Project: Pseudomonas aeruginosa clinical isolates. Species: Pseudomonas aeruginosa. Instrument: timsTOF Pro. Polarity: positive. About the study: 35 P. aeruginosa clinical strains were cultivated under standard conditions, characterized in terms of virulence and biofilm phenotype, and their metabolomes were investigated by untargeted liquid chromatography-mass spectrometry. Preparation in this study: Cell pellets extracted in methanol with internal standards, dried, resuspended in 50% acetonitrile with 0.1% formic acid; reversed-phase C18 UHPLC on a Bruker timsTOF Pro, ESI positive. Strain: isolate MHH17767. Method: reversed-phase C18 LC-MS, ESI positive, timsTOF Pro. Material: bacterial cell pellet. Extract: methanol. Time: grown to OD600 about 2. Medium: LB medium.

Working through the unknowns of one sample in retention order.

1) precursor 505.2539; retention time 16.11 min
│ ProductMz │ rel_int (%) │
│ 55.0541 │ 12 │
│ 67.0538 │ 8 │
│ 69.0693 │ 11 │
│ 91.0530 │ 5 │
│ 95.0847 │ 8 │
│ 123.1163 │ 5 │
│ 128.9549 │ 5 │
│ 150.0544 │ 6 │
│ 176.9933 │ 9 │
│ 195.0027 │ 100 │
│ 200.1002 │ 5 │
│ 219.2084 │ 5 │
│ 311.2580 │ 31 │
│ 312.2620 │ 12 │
A weak lead: LPG 16:1, C22H43O9P, [M+Na]+.
Peaks: m/z 55.0541 C4H7+; m/z 67.0538 C5H7+; m/z 69.0693 C5H9+; m/z 95.0847 C7H11+; m/z 123.1163 C9H15+; m/z 176.9933 C3H7NaO5P+; m/z 195.0027 C3H9NaO6P+; m/z 311.2580 C19H35O3+ (C3H8NaO6P lost)

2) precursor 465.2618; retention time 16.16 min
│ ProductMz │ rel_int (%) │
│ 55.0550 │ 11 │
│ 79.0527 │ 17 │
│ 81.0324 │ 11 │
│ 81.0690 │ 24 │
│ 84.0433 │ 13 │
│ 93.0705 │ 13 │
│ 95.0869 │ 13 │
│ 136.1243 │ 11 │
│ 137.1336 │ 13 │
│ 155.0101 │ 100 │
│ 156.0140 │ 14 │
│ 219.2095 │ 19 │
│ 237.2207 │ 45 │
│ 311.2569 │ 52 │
Ion formula probably C22H42O8P+.
Peaks: m/z 55.0550 C4H7+; m/z 81.0690 C6H9+; m/z 93.0705 C7H9+; m/z 137.1336 C10H17+; m/z 155.0101 C3H8O5P+; m/z 237.2207 C16H29O+; m/z 311.2569 C19H35O3+ (C3H7O5P lost)

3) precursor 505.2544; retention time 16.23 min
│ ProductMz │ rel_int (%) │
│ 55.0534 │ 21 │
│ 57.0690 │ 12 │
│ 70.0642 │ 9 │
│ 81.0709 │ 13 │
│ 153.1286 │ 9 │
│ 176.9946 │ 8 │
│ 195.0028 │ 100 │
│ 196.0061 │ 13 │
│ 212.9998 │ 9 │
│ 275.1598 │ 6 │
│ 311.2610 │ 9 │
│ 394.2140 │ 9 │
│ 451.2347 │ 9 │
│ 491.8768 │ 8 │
A weak lead: LPG 16:1, C22H43O9P, [M+Na]+.
Peaks: m/z 55.0534 C4H7+; m/z 57.0690 C4H9+; m/z 81.0709 C6H9+; m/z 195.0028 C3H9NaO6P+
